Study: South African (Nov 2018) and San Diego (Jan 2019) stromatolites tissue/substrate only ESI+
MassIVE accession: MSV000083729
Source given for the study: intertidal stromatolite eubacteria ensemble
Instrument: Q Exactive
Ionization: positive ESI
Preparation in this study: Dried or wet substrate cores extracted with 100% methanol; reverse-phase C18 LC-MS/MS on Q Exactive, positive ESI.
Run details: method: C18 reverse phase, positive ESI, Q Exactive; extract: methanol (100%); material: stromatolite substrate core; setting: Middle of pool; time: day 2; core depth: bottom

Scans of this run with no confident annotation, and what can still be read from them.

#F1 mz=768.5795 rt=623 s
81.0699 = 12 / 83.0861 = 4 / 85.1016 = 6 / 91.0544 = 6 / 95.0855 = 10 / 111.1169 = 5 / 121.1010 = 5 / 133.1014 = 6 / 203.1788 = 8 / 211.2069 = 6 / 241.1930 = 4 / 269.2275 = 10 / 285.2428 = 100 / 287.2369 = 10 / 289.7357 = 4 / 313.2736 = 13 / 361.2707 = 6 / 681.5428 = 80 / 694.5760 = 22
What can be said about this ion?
Small ions: 133.1014 C10H13+, 121.1010 C9H13+, 111.1169 C8H15+, 95.0855 C7H11+, 91.0544 C7H7+, 85.1016 C6H13+, 81.0699 C6H9+.

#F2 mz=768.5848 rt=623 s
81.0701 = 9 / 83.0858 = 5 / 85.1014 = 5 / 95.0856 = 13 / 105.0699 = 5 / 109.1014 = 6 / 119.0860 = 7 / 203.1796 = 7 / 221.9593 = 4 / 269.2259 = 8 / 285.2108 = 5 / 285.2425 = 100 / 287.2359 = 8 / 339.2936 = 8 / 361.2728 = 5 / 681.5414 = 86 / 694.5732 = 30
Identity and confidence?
Small ions: 119.0860 C9H11+, 109.1014 C8H13+, 95.0856 C7H11+, 81.0701 C6H9+.

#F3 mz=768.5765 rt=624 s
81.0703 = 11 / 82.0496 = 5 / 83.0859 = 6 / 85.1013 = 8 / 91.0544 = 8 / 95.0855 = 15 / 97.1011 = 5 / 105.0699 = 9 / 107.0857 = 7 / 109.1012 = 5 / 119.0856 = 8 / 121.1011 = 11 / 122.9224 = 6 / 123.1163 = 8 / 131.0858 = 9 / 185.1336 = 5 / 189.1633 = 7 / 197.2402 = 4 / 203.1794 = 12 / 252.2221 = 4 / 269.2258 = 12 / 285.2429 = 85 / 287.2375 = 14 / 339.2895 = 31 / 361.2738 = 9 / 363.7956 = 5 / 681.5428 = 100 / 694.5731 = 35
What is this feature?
Small ions: 131.0858 C10H11+, 123.1163 C9H15+, 121.1011 C9H13+, 119.0856 C9H11+, 107.0857 C8H11+, 105.0699 C8H9+, 95.0855 C7H11+, 91.0544 C7H7+, 85.1013 C6H13+, 83.0859 C6H11+, 81.0703 C6H9+.

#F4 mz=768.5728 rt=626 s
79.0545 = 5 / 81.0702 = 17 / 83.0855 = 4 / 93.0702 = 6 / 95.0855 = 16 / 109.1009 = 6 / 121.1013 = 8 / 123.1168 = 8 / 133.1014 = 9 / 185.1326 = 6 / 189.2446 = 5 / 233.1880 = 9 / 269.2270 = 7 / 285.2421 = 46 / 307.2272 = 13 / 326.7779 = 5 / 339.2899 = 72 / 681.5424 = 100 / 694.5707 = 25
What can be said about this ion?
Precursor loses C2H2O3 to 694.5707. Small ions: 133.1014 C10H13+, 123.1168 C9H15+, 121.1013 C9H13+, 109.1009 C8H13+, 95.0855 C7H11+, 93.0702 C7H9+, 81.0702 C6H9+.

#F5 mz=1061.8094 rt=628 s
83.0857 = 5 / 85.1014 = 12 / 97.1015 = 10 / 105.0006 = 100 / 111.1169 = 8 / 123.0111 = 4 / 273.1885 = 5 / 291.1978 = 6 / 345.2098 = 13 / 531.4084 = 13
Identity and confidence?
Tentative composition C60H117O10S2+.
Possible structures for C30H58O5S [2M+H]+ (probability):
- 30% Didodecyl 3,3'-sulphinylbispropionate, CCCCCCCCCCCCOC(=O)CC[S+]([O-])CCC(=O)OCCCCCCCCCCCC
- 70% none of these
Assigned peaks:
- 345.2098: C18H33O4S+
- 291.1978: C15H31O3S+
- 273.1885: C15H29O2S+
- 123.0111: C3H7O3S+
- 111.1169: C8H15+
- 105.0006: C3H5O2S+
- 97.1015: C7H13+
- 85.1014: C6H13+
- 83.0857: C6H11+

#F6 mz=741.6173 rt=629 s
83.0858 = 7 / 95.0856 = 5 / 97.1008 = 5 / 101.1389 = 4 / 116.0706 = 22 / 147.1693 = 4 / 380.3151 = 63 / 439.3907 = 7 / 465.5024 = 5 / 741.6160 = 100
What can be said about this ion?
Small ions: 116.0706 C5H10NO2+, 97.1008 C7H13+, 95.0856 C7H11+, 83.0858 C6H11+.

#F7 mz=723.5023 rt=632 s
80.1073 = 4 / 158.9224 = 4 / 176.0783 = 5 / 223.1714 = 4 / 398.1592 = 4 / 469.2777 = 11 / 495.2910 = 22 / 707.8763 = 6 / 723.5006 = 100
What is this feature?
Tentative composition C39H72NaO10+.
Possible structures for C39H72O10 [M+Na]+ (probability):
- 19% CCCCCCC=CCCCCCCCC(=O)OCC1OC(OCC(O)COC(=O)CCCCCCCCCCCCC)C(O)C(O)C1O
- 81% none of these
Assigned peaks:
- 723.5006: precursor
- 495.2910: C25H44NaO8+

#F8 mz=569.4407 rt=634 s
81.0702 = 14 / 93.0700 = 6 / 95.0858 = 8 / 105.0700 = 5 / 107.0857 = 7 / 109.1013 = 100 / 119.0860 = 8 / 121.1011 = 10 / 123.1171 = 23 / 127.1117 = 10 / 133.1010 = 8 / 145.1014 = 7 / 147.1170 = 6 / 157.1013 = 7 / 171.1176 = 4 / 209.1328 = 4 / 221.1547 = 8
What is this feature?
Candidate ion formulas, none certain: C33H61O7+ (100% of fragment height). Top candidate: [M+H]+ of C33H60O7. If C33H61O7+: fragment formulas: 221.1547 C14H21O2+, 209.1328 C16H17+, 171.1176 C13H15+, 157.1013 C12H13+, 147.1170 C11H15+, 145.1014 C11H13+, 133.1010 C10H13+, 127.1117 C8H15O+, 123.1171 C9H15+, 121.1011 C9H13+, 119.0860 C9H11+, 109.1013 C8H13+, 107.0857 C8H11+, 105.0700 C8H9+, 95.0858 C7H11+, 93.0700 C7H9+, 81.0702 C6H9+.

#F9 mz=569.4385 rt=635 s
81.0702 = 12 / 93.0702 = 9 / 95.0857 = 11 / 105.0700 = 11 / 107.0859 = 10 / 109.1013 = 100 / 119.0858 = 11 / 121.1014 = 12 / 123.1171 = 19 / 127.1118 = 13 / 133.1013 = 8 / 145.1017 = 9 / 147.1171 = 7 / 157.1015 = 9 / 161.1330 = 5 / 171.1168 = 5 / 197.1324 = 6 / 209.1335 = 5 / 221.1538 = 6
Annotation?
Ion C40H57O2+, likely [M+H]+ of C40H56O2; structure open. Likely class: Prenol lipids. This scan alone may not settle the call.
Possible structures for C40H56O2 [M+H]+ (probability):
- 29% Zeaxanthin, CC(C=CC=C(C)C=CC1=C(C)CC(O)CC1(C)C)=CC=CC=C(C)C=CC=C(C)C=CC1=C(C)CC(O)CC1(C)C
- 4% CC(C=CC=C(C)C=CC1=C(C)CCCC1(C)C)=CC=CC=C(C)C=CC=C(C)C1=CC2C(C)(C)CC(O)CC2(C)O1
- 4% Cryptocapsin, CC(C=CC=C(C)C=CC(=O)C1(C)CC(O)CC1(C)C)=CC=CC=C(C)C=CC=C(C)C=CC1=C(C)CCCC1(C)C
- 63% none of these
Assigned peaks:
- 221.1538: C14H21O2+
- 209.1335: C16H17+
- 197.1324: C15H17+
- 171.1168: C13H15+
- 161.1330: C12H17+
- 157.1015: C12H13+
- 147.1171: C11H15+
- 145.1017: C11H13+
- 133.1013: C10H13+
- 127.1118: C8H15O+
- 123.1171: C9H15+
- 121.1014: C9H13+
- 119.0858: C9H11+
- 109.1013: C8H13+
- 107.0859: C8H11+
- 105.0700: C8H9+
- 95.0857: C7H11+
- 93.0702: C7H9+
- 81.0702: C6H9+

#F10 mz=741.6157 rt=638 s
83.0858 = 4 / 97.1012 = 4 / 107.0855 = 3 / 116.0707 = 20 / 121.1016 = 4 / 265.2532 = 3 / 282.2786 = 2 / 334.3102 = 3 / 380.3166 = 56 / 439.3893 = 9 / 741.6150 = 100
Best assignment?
Small ions: 121.1016 C9H13+, 116.0707 C5H10NO2+, 97.1012 C7H13+, 83.0858 C6H11+. Candidate ion formulas, none certain: C46H81N2O5+ (80% of fragment height).

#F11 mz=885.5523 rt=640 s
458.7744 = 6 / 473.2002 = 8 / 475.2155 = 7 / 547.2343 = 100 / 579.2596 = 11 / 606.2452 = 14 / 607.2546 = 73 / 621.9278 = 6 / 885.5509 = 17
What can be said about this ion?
[M+H]+ of C55H72N4O6; a weak lead is Pheophytin-b, C=Cc1c(C)c2cc3nc(c4c5[nH]c(cc6nc(cc1[nH]2)C(C=O)=C6CC)c(C)c5C(=O)C4C(=O)OC)C(CCC(=O)OCC=C(C)CCCC(C)CCCC(C)CCCC(C)C)C3C or something close to it. Likely class: Tetrapyrroles and derivatives.
Possible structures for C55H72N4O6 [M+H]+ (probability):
- 66% Pheophytin-b, C=Cc1c(C)c2cc3nc(c4c5[nH]c(cc6nc(cc1[nH]2)C(C=O)=C6CC)c(C)c5C(=O)C4C(=O)OC)C(CCC(=O)OCC=C(C)CCCC(C)CCCC(C)CCCC(C)C)C3C
- 34% none of these
Assigned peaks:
- 885.5509: precursor
- 607.2546: C35H35N4O6+
- 606.2452: C35H34N4O6+•
- 579.2596: C34H35N4O5+
- 547.2343: C33H31N4O4+
- 473.2002: C35H25N2+

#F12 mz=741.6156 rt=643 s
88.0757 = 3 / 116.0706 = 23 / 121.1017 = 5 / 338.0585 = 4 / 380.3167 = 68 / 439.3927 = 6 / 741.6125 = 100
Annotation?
Small ions: 121.1017 C9H13+, 116.0706 C5H10NO2+. Candidate ion formulas, none certain: C46H81N2O5+ (100% of fragment height).

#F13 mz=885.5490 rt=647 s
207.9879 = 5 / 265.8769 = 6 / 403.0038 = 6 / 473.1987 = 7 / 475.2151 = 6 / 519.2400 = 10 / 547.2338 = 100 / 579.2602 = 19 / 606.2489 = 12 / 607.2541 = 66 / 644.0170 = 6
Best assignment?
[M+H]+ of C55H72N4O6; a weak lead is Pheophytin-b, C=Cc1c(C)c2cc3nc(c4c5[nH]c(cc6nc(cc1[nH]2)C(C=O)=C6CC)c(C)c5C(=O)C4C(=O)OC)C(CCC(=O)OCC=C(C)CCCC(C)CCCC(C)CCCC(C)C)C3C or something close to it. Likely class: Tetrapyrroles and derivatives.
Possible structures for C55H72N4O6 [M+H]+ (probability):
- 65% Pheophytin-b, C=Cc1c(C)c2cc3nc(c4c5[nH]c(cc6nc(cc1[nH]2)C(C=O)=C6CC)c(C)c5C(=O)C4C(=O)OC)C(CCC(=O)OCC=C(C)CCCC(C)CCCC(C)CCCC(C)C)C3C
- 35% none of these
Assigned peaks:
- 607.2541: C35H35N4O6+
- 606.2489: C35H34N4O6+•
- 579.2602: C34H35N4O5+
- 547.2338: C33H31N4O4+
- 519.2400: C32H31N4O3+

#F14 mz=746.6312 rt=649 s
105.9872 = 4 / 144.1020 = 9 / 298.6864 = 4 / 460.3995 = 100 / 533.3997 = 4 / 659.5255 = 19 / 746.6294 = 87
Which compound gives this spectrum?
Candidate ion formulas, none certain: C46H84NO6+ (66% of fragment height). If C46H84NO6+: fragment formulas: 659.5255 C41H71O6+, 460.3995 C26H54NO5+.

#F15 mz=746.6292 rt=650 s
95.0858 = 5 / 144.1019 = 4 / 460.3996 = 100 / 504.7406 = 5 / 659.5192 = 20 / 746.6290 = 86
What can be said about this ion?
Candidate ion formulas, none certain: C46H84NO6+ (70% of fragment height). If C46H84NO6+: assigned ions: 460.3996 C26H54NO5+, 95.0858 C7H11+.

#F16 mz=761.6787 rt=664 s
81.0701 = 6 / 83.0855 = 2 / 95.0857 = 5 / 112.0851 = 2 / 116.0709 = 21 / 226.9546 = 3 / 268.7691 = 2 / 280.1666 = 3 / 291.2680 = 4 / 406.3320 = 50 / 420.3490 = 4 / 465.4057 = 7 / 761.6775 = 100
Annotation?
Small ions: 116.0709 C5H10NO2+, 95.0857 C7H11+, 81.0701 C6H9+.
